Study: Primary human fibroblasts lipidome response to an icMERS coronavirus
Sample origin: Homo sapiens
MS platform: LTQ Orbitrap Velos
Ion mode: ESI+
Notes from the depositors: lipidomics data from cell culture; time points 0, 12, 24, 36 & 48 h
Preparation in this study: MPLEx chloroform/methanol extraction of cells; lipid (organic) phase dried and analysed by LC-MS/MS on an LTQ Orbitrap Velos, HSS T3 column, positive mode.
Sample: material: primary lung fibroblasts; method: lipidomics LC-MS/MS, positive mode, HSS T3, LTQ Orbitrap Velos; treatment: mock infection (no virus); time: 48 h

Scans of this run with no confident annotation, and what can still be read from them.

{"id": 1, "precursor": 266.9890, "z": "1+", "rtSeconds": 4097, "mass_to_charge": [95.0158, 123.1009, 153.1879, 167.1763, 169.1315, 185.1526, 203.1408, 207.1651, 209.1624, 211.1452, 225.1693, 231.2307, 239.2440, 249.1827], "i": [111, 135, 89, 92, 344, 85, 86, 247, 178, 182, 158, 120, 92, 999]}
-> Likely inorganic or metal-containing ion. A better scan would help confirm this. (p = 0.78)

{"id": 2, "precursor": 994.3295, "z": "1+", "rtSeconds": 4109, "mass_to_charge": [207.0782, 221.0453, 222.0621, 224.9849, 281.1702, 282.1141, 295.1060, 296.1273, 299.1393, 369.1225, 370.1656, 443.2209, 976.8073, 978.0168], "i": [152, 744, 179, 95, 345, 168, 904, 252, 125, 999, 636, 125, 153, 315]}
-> Likely siloxane background ion. A better scan would help confirm this. (p = 0.93)

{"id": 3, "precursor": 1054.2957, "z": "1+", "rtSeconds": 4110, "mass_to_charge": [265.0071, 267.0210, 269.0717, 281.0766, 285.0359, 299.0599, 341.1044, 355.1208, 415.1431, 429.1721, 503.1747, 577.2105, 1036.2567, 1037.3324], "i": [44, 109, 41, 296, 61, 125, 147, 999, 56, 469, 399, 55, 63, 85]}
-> Likely siloxane background ion. A better scan would help confirm this. (p = 0.93)

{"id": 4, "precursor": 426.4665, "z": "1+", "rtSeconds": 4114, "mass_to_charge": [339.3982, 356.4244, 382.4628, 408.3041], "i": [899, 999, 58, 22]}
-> The ion is C28H60NO+. A better scan would help confirm this.

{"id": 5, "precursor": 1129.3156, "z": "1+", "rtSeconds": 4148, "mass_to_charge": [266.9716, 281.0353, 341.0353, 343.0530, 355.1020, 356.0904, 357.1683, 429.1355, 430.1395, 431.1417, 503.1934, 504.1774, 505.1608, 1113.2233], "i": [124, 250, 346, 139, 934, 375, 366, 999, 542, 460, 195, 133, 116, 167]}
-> Likely siloxane background ion. A better scan would help confirm this. (p = 0.93)

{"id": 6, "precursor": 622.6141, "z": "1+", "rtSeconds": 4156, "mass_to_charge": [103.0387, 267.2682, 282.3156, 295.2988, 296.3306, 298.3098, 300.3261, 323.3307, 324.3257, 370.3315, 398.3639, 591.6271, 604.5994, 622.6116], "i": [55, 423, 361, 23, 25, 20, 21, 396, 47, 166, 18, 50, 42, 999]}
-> Best ion formula, uncertain: C40H80NO3+. A better scan would help confirm this. (p = 0.74).
Peak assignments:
- 103.0387 C4H7O3+
- 267.2682 C18H35O+
- 282.3156 C19H40N+
- 295.2988 C20H39O+
- 296.3306 C20H42N+
- 298.3098 C19H40NO+
- 300.3261 C19H42NO+
- 323.3307 C22H43O+
- 324.3257 C21H42NO+
- 370.3315 C22H44NO3+
- 398.3639 C24H48NO3+
- 622.6116 C40H80NO3+ precursor

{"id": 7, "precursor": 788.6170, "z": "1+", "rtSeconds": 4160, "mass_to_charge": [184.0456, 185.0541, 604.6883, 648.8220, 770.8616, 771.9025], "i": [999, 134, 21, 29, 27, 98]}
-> Best ion formula, uncertain: C44H87NO8P+.

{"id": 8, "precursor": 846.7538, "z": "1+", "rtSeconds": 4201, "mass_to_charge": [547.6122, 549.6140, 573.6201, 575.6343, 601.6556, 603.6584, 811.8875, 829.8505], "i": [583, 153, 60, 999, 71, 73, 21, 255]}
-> Best ion formula, uncertain: C53H100NO6+. A better scan would help confirm this. (p = 0.76)

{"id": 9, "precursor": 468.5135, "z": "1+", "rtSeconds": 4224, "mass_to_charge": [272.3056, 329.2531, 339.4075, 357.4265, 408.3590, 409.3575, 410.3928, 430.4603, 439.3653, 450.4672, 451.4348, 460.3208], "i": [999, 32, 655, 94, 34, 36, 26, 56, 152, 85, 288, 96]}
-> The ion is C31H66NO+. A better scan would help confirm this. Some main peaks are unassigned, so the spectrum may be mixed.

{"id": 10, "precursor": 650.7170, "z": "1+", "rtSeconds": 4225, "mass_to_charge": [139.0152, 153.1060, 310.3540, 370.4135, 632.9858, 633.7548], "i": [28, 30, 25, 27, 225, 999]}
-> Likely inorganic or metal-containing ion. A better scan would help confirm this. (p = 0.77)

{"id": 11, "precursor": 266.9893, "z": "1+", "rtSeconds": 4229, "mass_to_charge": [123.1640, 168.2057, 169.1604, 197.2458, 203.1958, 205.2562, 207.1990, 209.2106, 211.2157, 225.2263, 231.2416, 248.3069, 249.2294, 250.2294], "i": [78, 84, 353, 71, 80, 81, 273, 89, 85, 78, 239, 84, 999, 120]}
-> Likely inorganic or metal-containing ion. A better scan would help confirm this. (p = 0.78)

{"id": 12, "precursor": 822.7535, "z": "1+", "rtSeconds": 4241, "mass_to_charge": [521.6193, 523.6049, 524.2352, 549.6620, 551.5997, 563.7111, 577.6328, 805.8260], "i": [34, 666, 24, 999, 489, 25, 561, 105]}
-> The ion is C51H100NO6+. A better scan would help confirm this.

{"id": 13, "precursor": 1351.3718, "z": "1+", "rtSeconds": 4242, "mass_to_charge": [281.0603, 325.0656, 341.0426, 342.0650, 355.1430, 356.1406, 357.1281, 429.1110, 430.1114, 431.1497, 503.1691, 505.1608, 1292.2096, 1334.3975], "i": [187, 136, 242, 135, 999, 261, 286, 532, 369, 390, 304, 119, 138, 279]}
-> Likely siloxane background ion. A better scan would help confirm this. (p = 0.93)

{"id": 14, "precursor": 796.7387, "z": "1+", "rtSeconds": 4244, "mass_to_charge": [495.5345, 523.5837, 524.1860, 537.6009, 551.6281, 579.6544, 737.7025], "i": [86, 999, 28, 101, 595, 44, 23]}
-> The ion is C49H98NO6+. A better scan would help confirm this.

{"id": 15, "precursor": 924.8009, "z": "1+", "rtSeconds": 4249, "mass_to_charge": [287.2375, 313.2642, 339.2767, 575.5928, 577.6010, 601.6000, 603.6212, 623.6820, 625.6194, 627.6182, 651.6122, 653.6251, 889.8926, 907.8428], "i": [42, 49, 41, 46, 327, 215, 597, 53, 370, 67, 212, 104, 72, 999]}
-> Best ion formula, uncertain: C59H106NO6+.

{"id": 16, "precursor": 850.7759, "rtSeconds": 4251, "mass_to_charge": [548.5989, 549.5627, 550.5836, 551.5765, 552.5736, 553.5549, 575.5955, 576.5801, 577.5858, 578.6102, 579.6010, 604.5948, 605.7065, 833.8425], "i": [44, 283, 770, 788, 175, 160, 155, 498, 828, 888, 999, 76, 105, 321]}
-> Best ion formula, uncertain: C53H102NO6+. The selected precursor is its M+2 isotope peak.

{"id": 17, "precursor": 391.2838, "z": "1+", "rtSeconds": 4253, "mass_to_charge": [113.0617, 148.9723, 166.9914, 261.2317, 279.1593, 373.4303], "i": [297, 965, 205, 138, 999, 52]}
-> C24H39O4+; most likely C24H38O4 as [M+H]+. No structure assigned. Some main peaks are unassigned, so the spectrum may be mixed.

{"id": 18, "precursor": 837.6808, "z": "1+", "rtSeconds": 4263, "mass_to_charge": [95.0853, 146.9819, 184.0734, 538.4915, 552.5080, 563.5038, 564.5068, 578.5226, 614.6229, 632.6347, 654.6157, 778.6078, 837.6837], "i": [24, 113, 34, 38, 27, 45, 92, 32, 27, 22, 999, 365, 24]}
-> Likely the lipid SM 42:1;O2 (C47H95N2O6P, [M+Na]+). (p = 0.81).
Peak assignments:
- 146.9819 C2H5NaO4P+
- 778.6078 C44H86NNaO6P+
- 837.6837 C47H95N2NaO6P+ precursor

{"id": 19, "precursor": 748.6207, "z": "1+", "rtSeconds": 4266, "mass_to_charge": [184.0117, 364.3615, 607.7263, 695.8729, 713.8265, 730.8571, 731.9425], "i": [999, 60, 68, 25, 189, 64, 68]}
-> Best ion formula, uncertain: C42H87NO7P+. A better scan would help confirm this.

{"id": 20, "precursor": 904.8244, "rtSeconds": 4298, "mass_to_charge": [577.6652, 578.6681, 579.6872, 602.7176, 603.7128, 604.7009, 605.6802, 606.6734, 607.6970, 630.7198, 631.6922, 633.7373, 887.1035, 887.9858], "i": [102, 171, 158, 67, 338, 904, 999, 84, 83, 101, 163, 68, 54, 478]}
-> Best ion formula, uncertain: C57H108NO6+. The selected precursor is its M+2 isotope peak.

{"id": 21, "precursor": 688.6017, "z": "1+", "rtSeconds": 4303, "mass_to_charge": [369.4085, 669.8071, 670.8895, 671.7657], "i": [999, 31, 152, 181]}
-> Likely the lipid CE 20:5 (C47H74O2, [M+NH4]+). A better scan would help confirm this. (p = 0.71).
Peak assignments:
- 369.4085 C25H53O+

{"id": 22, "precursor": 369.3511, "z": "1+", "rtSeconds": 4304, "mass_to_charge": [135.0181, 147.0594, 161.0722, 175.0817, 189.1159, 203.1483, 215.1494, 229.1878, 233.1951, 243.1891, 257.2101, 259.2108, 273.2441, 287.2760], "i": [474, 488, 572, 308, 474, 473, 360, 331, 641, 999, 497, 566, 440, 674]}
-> The ion is C27H45+. A better scan would help confirm this. Some main peaks are unassigned, so the spectrum may be mixed.

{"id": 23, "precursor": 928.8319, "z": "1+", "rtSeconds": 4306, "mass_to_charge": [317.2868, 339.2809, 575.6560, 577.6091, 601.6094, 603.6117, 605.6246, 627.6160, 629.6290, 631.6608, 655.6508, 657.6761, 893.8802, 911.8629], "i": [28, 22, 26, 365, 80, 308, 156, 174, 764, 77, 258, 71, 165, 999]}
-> Best ion formula, uncertain: C59H110NO6+.

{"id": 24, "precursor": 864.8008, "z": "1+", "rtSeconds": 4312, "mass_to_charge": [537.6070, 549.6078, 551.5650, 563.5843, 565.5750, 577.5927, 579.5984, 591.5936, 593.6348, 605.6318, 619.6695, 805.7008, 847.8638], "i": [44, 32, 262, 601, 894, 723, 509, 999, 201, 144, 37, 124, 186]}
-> Best ion formula, uncertain: C54H106NO6+.

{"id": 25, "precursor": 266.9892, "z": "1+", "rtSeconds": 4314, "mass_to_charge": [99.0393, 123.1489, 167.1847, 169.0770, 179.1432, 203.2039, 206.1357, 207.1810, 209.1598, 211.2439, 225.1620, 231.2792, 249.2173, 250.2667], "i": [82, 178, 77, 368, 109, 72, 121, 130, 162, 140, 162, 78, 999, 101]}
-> Likely inorganic or metal-containing ion. A better scan would help confirm this. (p = 0.78)

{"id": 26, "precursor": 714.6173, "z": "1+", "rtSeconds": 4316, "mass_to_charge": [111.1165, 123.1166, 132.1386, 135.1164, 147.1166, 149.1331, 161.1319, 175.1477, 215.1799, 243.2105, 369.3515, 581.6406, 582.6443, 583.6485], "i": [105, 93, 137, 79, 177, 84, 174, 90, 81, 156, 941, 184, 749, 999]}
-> The ion is C49H80NO2+.

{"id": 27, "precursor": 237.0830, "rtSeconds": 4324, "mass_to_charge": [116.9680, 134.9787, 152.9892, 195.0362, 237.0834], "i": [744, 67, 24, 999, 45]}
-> Probably not a sample metabolite as such: calcium adduct ion, CaC8H21O3S+. (p = 0.93)

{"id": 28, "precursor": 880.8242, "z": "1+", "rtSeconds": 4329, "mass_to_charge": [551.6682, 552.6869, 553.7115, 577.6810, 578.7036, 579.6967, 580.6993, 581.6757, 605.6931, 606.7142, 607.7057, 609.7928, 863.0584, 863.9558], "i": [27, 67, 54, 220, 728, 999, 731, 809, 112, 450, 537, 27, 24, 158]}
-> Best ion formula, uncertain: C55H108NO6+. The selected precursor is its M+2 isotope peak.

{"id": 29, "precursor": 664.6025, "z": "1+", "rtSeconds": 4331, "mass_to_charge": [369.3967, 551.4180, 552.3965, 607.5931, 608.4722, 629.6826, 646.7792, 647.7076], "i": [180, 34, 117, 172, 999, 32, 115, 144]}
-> Best ion formula, uncertain: C45H78NO2+. A better scan would help confirm this. Some main peaks are unassigned, so the spectrum may be mixed.
